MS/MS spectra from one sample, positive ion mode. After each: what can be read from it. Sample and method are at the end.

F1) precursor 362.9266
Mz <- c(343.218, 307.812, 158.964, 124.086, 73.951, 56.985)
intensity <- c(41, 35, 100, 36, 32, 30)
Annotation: Likely inorganic or metal-containing ion. Estimated probability 0.65. Observed at 1492 s. Collision energy 21.

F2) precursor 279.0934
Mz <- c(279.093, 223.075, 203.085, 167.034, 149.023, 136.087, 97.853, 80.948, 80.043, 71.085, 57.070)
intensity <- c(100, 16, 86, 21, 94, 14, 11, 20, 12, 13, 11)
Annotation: Best ion formula, uncertain: C18H16OP+. The call may need more than this one scan. The spectrum may be mixed. Observed at 1492 s. Collision energy 21.

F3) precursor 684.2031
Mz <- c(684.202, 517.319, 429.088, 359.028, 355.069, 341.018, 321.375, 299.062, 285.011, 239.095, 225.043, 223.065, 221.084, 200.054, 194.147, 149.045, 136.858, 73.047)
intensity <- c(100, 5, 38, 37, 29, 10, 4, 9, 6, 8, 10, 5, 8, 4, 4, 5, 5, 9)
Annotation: Likely siloxane background ion. Estimated probability 0.95. Observed at 1492 s. Collision energy 21.

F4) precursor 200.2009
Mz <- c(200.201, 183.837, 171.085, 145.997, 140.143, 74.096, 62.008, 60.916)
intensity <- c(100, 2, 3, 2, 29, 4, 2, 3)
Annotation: The ion is C12H26NO+. This scan alone may not settle the call. Estimated probability 0.98. Observed at 1493 s. Collision energy 21.
Fragment ions: 74.096 C4H12N+; 140.143 C9H18N+ loss of C3H8O; 200.201 C12H26NO+ (precursor)

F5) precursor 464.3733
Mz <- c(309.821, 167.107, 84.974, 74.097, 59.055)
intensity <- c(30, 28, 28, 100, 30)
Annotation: Best ion formula, uncertain: C28H50NO4+. Estimated probability 0.62. Observed at 1493 s. Collision energy 21.
Fragment ions: 74.097 C4H12N+; 167.107 C10H15O2+

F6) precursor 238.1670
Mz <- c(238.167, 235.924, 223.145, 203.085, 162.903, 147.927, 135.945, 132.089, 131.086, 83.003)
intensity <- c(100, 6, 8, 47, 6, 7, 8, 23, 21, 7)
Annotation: The ion is C18H21+. The selected precursor is its M+1 isotope peak. Observed at 1493 s. Collision energy 21.

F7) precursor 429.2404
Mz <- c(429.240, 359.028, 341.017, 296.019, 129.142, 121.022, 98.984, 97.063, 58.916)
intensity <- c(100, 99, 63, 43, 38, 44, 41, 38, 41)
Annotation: Likely siloxane background ion. This scan alone may not settle the call. Estimated probability 0.93. Observed at 1493 s. Collision energy 21.

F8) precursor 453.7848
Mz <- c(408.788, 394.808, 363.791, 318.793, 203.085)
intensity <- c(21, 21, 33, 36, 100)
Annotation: Likely inorganic or metal-containing ion. Estimated probability 0.80. The spectrum may be mixed. Observed at 1493 s. Collision energy 21.

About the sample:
Organism or sample type: Homo sapiens; human cytomegalovirus
MS platform: Thermo Orbitrap Exploris 240
Treatment: HCMV infection with vehicle (water)
Method: positive mode, reversed phase C18
Time: 72 hours post infection
Strain: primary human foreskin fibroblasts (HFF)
Material: cultured primary fibroblast cells
Run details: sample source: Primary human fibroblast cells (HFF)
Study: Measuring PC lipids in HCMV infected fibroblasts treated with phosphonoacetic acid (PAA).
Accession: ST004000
